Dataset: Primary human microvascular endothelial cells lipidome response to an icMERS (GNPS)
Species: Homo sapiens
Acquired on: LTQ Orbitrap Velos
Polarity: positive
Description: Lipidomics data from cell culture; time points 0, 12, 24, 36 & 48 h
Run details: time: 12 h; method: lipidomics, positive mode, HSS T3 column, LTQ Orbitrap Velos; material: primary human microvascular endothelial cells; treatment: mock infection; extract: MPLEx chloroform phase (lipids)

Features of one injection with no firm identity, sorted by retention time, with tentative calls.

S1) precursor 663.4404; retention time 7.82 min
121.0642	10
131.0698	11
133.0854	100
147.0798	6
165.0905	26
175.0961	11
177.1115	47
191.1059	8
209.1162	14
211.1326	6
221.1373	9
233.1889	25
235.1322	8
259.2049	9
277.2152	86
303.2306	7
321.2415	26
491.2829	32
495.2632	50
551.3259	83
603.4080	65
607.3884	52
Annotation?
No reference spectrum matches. No formula scored well. By mass alone: 133.0854 C6H13O3+, 131.0698 C6H11O3+. Possible markers: 133.0854 (polyethylene glycol unit).

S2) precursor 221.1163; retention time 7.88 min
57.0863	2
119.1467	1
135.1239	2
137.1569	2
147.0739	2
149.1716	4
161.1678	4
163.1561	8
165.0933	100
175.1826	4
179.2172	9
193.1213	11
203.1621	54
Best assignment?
Ion formula C13H17O3+; adduct and structure open. This scan alone may not settle the call. Some main peaks are unassigned, so the spectrum may be mixed.

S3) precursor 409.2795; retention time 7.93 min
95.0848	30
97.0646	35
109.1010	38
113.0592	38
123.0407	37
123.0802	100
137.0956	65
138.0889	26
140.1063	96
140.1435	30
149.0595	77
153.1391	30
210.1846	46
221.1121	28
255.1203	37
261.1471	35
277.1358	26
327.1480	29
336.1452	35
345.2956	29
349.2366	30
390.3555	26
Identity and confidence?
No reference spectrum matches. Candidate ion formulas, none certain: C21H37N4O4+, score 0.15. By mass alone: 140.1435 C9H18N+, 137.0956 C9H13O+, 123.0802 C8H11O+, 113.0592 C6H9O2+, 109.1010 C8H13+, 97.0646 C6H9O+, 95.0848 C7H11+.

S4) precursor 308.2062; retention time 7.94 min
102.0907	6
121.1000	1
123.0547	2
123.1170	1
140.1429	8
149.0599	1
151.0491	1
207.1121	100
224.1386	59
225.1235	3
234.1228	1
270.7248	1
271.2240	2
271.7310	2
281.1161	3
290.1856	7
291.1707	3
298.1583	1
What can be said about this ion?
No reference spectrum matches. No formula scored well. By mass alone: 140.1429 C9H18N+.

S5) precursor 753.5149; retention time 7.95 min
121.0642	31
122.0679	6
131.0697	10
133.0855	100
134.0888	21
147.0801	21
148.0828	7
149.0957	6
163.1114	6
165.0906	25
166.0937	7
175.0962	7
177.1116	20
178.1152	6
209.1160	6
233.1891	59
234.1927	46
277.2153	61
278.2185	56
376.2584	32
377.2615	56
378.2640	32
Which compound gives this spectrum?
Possibly a dimer of the ion at 377.2615. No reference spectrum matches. Candidate ion formulas, none certain: C41H74N2O8P+, score 0.15. By mass alone: 163.1114 C11H15O+, 149.0957 C10H13O+, 133.0855 C6H13O3+. Possible markers: 133.0855 (polyethylene glycol unit).

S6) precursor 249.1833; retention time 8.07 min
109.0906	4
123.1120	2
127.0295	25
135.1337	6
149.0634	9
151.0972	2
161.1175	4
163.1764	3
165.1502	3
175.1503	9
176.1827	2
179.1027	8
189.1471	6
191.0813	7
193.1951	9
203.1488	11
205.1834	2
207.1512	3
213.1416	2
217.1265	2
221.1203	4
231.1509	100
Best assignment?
Ion formula C16H25O2+; adduct and structure open. This scan alone may not settle the call. Some main peaks are unassigned, so the spectrum may be mixed.

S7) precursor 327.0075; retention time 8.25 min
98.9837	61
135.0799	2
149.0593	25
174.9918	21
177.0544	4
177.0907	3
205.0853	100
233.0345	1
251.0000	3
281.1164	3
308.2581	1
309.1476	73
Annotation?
Ion formula C9H19Cl3O4P+; adduct and structure open. This scan alone may not settle the call.

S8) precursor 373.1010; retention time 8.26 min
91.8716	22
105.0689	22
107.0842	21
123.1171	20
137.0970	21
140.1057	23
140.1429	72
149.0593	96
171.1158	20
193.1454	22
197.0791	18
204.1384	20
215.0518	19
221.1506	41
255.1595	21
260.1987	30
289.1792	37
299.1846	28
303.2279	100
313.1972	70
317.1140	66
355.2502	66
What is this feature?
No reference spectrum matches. No formula scored well. By mass alone: 171.1158 C13H15+, 140.1429 C9H18N+, 123.1171 C9H15+, 105.0689 C8H9+.
